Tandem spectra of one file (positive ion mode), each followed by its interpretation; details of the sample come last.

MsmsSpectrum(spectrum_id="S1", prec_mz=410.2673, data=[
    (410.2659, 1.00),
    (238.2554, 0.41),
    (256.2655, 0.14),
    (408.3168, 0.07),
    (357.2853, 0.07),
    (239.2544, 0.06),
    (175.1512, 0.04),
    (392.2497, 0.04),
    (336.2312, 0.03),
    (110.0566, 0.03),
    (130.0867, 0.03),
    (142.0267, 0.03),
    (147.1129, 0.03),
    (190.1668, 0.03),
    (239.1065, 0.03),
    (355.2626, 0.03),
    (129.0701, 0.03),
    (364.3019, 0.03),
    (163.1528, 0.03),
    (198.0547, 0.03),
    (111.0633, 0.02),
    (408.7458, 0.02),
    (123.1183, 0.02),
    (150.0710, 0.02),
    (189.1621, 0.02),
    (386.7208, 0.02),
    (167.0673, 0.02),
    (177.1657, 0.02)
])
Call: Best ion formula, uncertain: C19H41NO6P+. Elutes at 417 s.

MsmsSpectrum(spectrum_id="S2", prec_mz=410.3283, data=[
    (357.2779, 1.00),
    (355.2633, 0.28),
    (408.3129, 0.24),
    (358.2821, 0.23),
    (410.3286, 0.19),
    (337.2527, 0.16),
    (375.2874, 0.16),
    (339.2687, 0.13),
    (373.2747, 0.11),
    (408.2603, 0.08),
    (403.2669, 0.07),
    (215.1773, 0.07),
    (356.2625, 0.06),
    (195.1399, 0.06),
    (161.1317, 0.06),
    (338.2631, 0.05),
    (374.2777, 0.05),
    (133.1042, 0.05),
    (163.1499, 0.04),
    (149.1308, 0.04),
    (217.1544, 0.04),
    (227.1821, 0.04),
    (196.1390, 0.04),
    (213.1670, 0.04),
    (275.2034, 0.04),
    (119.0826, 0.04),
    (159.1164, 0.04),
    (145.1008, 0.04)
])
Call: [M+NH4]+ of C24H40O4; a weak lead is ChenoDeoxyCholic acid, CC(CCC(=O)O)C1CCC2C3C(O)CC4CC(O)CCC4(C)C3CCC12C or something close to it. A better scan would help confirm this. (p = 0.52). Elutes at 412 s.
Possible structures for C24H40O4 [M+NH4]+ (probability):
- Hyodeoxycholic acid, CC(CCC(=O)O)C1CCC2C3CC(O)C4CC(O)CCC4(C)C3CCC12C: 0.06
- ChenoDeoxyCholic acid, CC(CCC(=O)O)C1CCC2C3C(O)CC4CC(O)CCC4(C)C3CCC12C: 0.05
- Isodeoxycholic acid, CC(CCC(=O)O)C1CCC2C3C(O)CC4CCCCC4(C)C3CC(O)C12C: 0.03
- other: 0.86
Annotated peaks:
- 161.1317 C12H17+
- 339.2687 C24H35O+ (loss of H9NO3)
- 357.2779 C24H37O2+ (loss of 2 H2O + NH3)
- 375.2874 C24H39O3+ (loss of H2O + NH3)
- 410.3286 C24H44NO4+ precursor

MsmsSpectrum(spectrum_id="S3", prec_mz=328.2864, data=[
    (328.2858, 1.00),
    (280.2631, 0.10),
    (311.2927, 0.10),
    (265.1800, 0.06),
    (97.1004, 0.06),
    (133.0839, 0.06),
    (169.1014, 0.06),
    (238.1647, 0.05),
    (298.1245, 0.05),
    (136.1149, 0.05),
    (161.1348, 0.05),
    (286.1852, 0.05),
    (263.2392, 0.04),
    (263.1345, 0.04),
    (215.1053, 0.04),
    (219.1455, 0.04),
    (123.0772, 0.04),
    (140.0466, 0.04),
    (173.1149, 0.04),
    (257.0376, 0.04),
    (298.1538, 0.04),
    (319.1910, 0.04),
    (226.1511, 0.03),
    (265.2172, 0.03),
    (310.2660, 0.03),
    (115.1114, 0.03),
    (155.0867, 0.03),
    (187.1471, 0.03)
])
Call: Best ion formula, uncertain: C19H38NO3+. Elutes at 404 s.

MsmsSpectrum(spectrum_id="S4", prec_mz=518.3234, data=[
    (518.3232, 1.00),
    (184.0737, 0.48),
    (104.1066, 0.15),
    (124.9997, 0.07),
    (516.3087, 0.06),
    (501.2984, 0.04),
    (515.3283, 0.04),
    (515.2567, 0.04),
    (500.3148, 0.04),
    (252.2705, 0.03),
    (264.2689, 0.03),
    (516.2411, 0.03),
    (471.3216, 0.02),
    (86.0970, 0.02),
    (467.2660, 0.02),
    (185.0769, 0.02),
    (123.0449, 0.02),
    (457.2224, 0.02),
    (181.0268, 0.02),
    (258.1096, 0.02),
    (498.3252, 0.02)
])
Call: Ion C26H49NO7P+, likely [M+H]+ of C26H48NO7P; structure open. Class: Glycerophospholipids. (p = 0.90). Elutes at 416 s.
Annotated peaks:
- 104.1066 C5H14NO+
- 124.9997 C2H6O4P+
- 184.0737 C5H15NO4P+
- 264.2689 C18H34N+
- 500.3148 C26H47NO6P+ (loss of H2O)
- 501.2984 C26H46O7P+ (loss of NH3)
- 518.3232 C26H49NO7P+ precursor

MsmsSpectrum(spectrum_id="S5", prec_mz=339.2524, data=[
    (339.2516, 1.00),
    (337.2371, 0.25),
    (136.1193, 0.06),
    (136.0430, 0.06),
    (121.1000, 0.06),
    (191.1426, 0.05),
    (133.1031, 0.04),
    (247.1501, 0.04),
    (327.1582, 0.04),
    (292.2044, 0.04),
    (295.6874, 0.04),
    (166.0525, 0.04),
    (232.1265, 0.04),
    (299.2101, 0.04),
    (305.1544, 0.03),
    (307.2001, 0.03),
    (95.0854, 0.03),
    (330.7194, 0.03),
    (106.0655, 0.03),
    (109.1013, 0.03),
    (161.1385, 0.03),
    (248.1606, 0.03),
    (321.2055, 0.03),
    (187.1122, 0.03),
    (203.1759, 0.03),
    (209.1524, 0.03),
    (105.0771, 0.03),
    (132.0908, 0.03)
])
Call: By mass alone: 109.1013 C8H13+, 106.0655 C7H8N+, 95.0854 C7H11+. No confident formula. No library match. Elutes at 401 s.

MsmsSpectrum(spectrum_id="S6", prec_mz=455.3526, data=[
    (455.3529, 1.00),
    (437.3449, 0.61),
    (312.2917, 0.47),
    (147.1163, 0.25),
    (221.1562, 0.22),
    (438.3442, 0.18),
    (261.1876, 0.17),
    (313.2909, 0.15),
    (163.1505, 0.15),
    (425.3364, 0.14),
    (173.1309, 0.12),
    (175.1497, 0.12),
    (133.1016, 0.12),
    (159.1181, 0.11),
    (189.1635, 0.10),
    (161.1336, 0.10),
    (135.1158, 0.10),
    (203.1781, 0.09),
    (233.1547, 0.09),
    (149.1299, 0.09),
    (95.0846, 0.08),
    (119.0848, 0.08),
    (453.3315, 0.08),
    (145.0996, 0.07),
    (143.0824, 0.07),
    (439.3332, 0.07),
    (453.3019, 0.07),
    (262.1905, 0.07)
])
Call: The ion is C30H47O3+. Elutes at 399 s.

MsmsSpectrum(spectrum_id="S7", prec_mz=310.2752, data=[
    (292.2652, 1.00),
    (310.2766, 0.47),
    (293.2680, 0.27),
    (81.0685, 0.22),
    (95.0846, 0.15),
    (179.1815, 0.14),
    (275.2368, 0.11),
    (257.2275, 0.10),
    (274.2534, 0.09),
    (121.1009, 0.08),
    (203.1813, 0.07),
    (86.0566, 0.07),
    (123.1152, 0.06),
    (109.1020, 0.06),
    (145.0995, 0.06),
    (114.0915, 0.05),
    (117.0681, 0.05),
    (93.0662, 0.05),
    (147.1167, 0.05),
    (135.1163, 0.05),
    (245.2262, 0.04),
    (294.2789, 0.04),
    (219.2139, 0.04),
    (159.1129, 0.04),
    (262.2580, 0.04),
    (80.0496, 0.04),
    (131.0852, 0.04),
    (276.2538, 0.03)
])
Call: The ion is C19H36NO2+. A better scan would help confirm this. Elutes at 399 s.

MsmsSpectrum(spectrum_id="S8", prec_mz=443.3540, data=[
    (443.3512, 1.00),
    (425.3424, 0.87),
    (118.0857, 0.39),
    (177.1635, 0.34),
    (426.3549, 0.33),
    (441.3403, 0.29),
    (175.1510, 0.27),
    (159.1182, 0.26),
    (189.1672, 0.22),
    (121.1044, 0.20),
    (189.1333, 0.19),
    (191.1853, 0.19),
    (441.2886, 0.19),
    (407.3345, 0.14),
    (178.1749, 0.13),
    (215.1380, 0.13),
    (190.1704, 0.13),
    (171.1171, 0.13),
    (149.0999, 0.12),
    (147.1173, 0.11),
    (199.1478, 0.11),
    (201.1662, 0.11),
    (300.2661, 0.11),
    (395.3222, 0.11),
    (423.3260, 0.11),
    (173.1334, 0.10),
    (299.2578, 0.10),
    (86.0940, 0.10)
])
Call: The ion is C29H47O3+. Elutes at 406 s.

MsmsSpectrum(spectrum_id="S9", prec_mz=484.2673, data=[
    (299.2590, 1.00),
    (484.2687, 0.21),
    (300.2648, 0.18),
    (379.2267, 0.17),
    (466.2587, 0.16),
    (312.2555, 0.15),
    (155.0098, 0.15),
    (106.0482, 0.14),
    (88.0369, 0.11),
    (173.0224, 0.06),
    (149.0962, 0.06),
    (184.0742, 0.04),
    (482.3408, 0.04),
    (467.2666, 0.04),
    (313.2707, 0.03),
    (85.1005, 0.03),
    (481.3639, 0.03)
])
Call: The ion is C21H43NO9P+. A better scan would help confirm this. Elutes at 414 s.

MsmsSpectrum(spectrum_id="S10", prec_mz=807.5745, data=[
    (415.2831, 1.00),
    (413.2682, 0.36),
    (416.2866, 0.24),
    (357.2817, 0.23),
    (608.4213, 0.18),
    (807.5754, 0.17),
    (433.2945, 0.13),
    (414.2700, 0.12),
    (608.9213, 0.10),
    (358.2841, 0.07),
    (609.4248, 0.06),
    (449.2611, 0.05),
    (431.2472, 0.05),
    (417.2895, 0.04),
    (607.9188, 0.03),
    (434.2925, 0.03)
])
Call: The ion is C48H80NaO8+. A better scan would help confirm this. (p = 0.92). Elutes at 411 s.
Annotated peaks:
- 413.2682 C26H37O4+
- 433.2945 C26H41O5+
- 807.5754 C48H80NaO8+ precursor

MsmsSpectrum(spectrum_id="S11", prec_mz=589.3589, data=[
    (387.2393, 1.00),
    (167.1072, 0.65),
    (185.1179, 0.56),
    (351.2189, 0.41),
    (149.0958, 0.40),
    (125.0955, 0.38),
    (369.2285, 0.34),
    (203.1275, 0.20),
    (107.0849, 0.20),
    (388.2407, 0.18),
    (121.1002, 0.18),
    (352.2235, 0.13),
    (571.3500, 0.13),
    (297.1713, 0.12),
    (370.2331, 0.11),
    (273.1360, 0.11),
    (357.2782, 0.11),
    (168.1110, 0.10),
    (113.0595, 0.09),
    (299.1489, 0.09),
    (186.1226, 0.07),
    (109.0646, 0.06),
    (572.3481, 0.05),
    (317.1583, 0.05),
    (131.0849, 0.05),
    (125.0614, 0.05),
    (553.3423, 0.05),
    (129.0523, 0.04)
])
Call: By mass alone: 149.0958 C10H13O+, 113.0595 C6H9O2+, 109.0646 C7H9O+, 107.0849 C8H11+. No confident formula. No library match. Elutes at 408 s.

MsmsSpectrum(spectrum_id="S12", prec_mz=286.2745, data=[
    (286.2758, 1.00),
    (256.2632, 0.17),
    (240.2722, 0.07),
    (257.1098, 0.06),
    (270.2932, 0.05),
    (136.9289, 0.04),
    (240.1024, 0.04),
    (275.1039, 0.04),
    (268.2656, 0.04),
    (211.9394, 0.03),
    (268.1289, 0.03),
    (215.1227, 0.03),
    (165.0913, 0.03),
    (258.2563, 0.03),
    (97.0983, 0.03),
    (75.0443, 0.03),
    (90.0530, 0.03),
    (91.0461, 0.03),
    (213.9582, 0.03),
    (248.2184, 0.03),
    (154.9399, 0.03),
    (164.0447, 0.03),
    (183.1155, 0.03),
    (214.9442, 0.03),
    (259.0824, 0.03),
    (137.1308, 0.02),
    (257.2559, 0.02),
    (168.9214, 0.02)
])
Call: Neutral losses: CH2O to 256.2632. By mass alone: 75.0443 C3H7O2+. No confident formula. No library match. Elutes at 417 s.

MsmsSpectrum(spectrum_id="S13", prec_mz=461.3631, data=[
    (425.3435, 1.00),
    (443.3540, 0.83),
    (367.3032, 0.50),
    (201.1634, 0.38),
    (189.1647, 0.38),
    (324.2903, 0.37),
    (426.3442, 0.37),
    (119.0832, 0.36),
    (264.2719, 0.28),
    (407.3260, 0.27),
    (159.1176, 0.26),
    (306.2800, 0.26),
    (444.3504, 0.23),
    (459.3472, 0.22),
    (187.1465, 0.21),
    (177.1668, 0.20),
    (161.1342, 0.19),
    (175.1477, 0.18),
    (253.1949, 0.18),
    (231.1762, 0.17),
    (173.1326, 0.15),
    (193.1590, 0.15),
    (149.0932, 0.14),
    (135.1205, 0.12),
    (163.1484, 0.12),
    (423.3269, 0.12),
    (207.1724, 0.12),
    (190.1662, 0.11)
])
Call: The ion is C29H49O4+. A better scan would help confirm this. Elutes at 406 s.

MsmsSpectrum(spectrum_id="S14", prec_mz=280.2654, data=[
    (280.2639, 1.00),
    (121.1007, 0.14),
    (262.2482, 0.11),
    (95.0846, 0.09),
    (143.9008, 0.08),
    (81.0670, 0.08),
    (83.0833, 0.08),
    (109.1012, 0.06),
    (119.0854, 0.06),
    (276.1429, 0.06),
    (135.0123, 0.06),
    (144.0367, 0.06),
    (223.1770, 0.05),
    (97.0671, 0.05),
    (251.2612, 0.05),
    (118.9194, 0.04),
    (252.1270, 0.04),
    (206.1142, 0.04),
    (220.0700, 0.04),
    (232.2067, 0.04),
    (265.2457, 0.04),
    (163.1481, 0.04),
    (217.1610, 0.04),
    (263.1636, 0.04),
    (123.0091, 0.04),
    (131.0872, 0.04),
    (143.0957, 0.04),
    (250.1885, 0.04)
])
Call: Best ion formula, uncertain: C18H34NO+. Elutes at 400 s.

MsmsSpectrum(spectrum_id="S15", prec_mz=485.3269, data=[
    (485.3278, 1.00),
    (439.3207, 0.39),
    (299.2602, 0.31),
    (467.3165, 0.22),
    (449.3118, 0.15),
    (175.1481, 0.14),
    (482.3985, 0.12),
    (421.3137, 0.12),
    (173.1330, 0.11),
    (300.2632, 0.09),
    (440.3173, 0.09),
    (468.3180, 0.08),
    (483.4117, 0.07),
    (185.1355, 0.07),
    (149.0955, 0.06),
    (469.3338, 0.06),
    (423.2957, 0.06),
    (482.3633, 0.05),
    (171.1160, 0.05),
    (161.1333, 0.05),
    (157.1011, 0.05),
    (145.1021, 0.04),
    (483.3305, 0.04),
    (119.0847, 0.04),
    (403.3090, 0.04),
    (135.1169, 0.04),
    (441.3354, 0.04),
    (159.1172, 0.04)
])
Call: The ion is C30H45O5+. Elutes at 401 s.

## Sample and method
Organism: Mus musculus
Acquired on: maXis
Preparation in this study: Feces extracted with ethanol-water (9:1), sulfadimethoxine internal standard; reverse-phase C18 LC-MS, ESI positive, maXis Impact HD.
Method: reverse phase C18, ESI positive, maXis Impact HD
Material: feces
Antibiotics: none
Treatment: normal chow diet
Health: no IgA
Strain: C57Bl/6
Time: 6 months
Genotype: Iga knockout
Extract: ethanol-water (9:1)
Study: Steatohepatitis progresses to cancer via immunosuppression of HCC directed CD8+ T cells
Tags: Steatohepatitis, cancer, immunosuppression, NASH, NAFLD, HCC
